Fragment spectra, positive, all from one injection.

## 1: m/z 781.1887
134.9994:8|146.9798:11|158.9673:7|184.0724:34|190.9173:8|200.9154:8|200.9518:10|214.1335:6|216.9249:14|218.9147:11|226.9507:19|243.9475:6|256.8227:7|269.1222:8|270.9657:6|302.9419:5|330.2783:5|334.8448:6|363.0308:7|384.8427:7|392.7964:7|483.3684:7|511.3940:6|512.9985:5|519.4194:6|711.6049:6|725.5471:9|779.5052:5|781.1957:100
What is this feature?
Reads as siloxane background ion. This scan alone may not settle the call. RT = 542 s

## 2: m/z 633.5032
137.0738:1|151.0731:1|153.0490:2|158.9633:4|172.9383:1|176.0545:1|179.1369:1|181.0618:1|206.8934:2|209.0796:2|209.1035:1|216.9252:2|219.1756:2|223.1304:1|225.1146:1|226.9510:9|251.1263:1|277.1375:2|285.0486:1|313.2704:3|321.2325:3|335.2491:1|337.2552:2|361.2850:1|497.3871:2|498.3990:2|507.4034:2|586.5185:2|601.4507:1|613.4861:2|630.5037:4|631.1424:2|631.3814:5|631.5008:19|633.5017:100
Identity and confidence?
Composition C37H70NaO6+; not identified further. This scan alone may not settle the call. RT = 553 s

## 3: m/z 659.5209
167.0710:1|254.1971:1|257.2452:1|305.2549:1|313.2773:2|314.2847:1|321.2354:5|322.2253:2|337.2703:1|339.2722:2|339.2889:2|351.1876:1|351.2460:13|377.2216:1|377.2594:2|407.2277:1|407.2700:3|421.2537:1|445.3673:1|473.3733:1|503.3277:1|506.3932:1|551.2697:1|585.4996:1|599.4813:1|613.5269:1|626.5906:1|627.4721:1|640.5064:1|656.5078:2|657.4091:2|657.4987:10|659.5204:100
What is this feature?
Composition C39H72NaO6+; not identified further. This scan alone may not settle the call. RT = 555 s

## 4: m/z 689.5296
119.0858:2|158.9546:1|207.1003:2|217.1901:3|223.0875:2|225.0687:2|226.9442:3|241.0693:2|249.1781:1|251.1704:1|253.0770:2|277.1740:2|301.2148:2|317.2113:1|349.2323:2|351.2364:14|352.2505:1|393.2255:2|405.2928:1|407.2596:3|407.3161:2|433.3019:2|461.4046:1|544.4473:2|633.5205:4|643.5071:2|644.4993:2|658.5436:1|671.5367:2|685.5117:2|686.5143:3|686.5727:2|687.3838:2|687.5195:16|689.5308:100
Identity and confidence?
Composition C40H74NaO7+; not identified further. This scan alone may not settle the call. RT = 556 s

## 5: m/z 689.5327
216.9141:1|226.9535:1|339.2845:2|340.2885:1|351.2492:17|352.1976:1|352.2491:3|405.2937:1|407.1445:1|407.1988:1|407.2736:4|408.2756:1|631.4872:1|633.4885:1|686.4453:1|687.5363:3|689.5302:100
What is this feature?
Tentative composition C40H74NaO7+. RT = 558 s.
Peak formulas, by exact mass: 689.5302: C40H74NaO7+ precursor; 407.2736: C22H40NaO5+; 405.2937: C23H42NaO4+; 339.2845: C19H40NaO3+

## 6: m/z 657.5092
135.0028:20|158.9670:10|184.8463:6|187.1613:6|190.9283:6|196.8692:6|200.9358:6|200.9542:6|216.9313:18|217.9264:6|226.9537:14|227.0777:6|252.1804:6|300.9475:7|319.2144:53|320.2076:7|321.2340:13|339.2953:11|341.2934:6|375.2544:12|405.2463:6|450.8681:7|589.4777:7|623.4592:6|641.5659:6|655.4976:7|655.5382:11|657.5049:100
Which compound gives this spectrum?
Tentative composition C39H70NaO6+. This scan alone may not settle the call. RT = 563 s

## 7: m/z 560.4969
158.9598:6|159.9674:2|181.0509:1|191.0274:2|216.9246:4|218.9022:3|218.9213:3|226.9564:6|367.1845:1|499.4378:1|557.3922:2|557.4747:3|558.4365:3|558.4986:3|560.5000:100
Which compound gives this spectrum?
Reads as inorganic or metal-containing ion. This scan alone may not settle the call. RT = 564 s

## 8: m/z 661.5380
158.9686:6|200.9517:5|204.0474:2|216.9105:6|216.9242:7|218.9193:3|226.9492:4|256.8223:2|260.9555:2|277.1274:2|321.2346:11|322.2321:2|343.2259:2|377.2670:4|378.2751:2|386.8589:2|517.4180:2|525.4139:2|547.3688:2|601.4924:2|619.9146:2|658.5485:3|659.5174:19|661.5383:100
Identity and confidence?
Tentative composition C36H73N2O8+. This scan alone may not settle the call. RT = 579 s

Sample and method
Source given for the study: animalia
Instrument: maXis
Preparation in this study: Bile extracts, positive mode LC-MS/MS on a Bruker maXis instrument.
Method: positive mode LC-MS/MS, maXis
Material: bile
Title: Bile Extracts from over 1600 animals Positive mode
